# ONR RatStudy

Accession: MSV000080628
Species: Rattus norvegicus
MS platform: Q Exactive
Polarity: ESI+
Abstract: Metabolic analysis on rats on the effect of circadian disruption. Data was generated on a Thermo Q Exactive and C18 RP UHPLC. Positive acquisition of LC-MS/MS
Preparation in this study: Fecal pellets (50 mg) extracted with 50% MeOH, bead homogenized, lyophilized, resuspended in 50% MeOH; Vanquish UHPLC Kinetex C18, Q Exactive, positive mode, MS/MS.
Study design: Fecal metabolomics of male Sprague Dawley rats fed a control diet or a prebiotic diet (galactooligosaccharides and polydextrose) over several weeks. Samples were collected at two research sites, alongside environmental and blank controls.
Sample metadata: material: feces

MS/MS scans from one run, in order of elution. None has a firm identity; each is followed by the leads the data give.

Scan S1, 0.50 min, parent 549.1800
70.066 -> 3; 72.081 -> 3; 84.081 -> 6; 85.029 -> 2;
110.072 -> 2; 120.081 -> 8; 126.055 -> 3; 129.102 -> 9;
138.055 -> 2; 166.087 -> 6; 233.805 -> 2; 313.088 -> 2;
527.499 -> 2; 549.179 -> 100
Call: Low-mass fragments fit 126.055 C6H8NO2+, 120.081 C8H10N+, 85.029 C4H5O2+, 84.081 C5H10N+, 72.081 C4H10N+, 70.066 C4H8N+. Possible markers: 120.081 (phenylalanine immonium), 84.081 (lysine or pipecolate immonium), 70.066 (proline immonium).

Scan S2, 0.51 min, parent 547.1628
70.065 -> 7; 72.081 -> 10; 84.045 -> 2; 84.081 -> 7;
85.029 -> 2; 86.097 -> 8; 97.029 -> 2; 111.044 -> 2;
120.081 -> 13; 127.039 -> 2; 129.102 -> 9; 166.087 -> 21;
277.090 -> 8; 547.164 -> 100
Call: Low-mass fragments fit 129.102 C6H13N2O+, 120.081 C8H10N+, 111.044 C6H7O2+, 97.029 C5H5O2+, 86.097 C5H12N+, 85.029 C4H5O2+, 84.081 C5H10N+, 84.045 C4H6NO+, 72.081 C4H10N+, 70.065 C4H8N+. Possible markers: 120.081 (phenylalanine immonium), 86.097 (leucine or isoleucine immonium), 84.081 (lysine or pipecolate immonium). Candidate ion formulas, none certain: C18H31N2O17+ (score 0.27, explains 90%).

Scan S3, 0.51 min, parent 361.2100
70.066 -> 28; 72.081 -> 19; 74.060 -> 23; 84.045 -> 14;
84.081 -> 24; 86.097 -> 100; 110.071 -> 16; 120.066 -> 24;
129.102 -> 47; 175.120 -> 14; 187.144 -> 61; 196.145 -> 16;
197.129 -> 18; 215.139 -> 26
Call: Tentatively Leu-Gln-Thr, CC(C)CC(N)C(=O)NC(CCC(N)=O)C(=O)NC(C(=O)O)C(C)O or a related isomer (C15H28N4O6, [M+H]+). (p = 0.52).
Chance of each structure for C15H28N4O6 [M+H]+: 0.33 Leu-Gln-Thr, CC(C)CC(N)C(=O)NC(CCC(N)=O)C(=O)NC(C(=O)O)C(C)O; 0.05 Leu-Thr-Gln, CC(C)CC(N)C(=O)NC(C(=O)NC(CCC(N)=O)C(=O)O)C(C)O; 0.05 Ile-Gln-Thr, CCC(C)C(N)C(=O)NC(CCC(N)=O)C(=O)NC(C(=O)O)C(C)O; 0.57 none of these
Annotated peaks: m/z 70.066 C4H8N+; m/z 72.081 C4H10N+; m/z 74.060 C3H8NO+; m/z 84.045 C4H6NO+; m/z 84.081 C5H10N+; m/z 86.097 C5H12N+; m/z 110.071 C5H8N3+; m/z 120.066 C4H10NO3+; m/z 129.102 C6H13N2O+; m/z 175.120 C6H15N4O2+; m/z 187.144 C9H19N2O2+; m/z 196.145 C10H18N3O+; m/z 197.129 C10H17N2O2+; m/z 215.139 C10H19N2O3+
